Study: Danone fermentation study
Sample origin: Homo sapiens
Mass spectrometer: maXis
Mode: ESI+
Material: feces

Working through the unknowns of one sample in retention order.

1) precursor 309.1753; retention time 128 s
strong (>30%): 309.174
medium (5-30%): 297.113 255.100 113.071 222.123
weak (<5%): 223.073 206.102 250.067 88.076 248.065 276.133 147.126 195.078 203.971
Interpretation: Small ions: 113.071 C5H9N2O+, 88.076 C4H10NO+.

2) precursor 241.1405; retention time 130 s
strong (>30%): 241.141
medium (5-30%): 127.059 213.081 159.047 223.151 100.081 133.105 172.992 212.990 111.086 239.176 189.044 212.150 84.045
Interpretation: Tentative composition C11H22NaO4+. A better scan would help confirm this.

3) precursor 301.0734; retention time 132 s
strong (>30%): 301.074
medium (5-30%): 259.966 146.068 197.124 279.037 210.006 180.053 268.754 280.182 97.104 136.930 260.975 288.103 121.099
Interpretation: Tentative composition C16H14ClN2O2+. A better scan would help confirm this.

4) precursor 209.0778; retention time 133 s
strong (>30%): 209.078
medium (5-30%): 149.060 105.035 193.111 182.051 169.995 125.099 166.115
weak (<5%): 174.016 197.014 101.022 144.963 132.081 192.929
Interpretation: Tentative composition C9H14NaO4+. A better scan would help confirm this.

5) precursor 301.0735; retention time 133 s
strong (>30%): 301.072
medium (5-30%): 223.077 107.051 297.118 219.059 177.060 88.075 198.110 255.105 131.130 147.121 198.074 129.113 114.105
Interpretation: Tentative composition C16H14ClN2O2+. A better scan would help confirm this.

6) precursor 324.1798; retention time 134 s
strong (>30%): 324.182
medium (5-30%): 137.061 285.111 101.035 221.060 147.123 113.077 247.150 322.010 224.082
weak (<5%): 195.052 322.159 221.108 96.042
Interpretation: Tentative composition C17H26NO5+. A better scan would help confirm this.

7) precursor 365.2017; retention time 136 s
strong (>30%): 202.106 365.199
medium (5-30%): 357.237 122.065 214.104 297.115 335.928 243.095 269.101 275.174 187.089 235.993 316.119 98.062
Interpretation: Unknown.

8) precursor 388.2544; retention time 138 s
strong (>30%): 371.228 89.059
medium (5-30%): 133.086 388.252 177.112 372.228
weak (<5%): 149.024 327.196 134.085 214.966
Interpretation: [M+NH4]+ of C16H34O9, probably Octaethylene glycol, OCCOCCOCCOCCOCCOCCOCCOCCO. A better scan would help confirm this. Estimated probability 0.78.
Chance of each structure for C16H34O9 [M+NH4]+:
Octaethylene glycol, OCCOCCOCCOCCOCCOCCOCCOCCO (0.78)
something else (0.22)
Peak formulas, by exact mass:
388.252: C16H38NO9+ precursor
371.228: C16H35O9+ (NH3 lost)
177.112: C8H17O4+ (*CCOCCOCCOCCO)
149.024: C8H5O3+
133.086: C6H13O3+ (*CCOCCOCCO)
89.059: C4H9O2+ (*CCOCCO)

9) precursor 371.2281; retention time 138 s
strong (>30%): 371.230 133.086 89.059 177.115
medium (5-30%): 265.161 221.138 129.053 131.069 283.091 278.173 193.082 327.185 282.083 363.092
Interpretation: Small ions: 133.086 C6H13O3+, 89.059 C4H9O2+. Formula candidates: C17H31N4O5+ (score 0.08, explains 60%).

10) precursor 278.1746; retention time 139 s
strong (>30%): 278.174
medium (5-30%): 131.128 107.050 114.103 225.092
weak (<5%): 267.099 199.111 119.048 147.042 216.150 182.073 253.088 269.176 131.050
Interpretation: Tentative composition C16H24NO3+. A better scan would help confirm this.

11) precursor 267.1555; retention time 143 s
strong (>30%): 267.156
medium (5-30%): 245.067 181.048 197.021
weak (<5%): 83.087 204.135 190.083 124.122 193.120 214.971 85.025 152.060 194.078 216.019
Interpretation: Tentative composition C13H24NaO4+. A better scan would help confirm this.

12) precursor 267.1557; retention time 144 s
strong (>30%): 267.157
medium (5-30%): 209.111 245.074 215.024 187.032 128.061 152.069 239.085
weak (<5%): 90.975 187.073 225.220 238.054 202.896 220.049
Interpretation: Tentative composition C13H24NaO4+. A better scan would help confirm this.

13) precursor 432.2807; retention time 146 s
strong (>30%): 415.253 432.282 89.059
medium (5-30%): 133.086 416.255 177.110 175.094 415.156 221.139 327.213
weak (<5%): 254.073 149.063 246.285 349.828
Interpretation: Tentatively Nonaethylene glycol, OCCOCCOCCOCCOCCOCCOCCOCCOCCO (C18H38O10, [M+NH4]+). This ion alone may not settle the call. Estimated probability 0.55.
Peak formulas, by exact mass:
432.282: C18H42NO10+ precursor
415.253: C18H39O10+ (NH3 lost)
221.139: C10H21O5+
133.086: C6H13O3+
89.059: C4H9O2+

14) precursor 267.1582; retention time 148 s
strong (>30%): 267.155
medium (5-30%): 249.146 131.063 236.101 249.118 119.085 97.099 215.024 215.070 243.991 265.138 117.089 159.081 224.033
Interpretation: Small ions: 119.085 C9H11+.

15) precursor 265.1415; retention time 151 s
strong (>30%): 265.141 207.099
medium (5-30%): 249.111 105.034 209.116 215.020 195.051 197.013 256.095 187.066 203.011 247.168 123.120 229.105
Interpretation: Tentative composition C13H22NaO4+. A better scan would help confirm this.
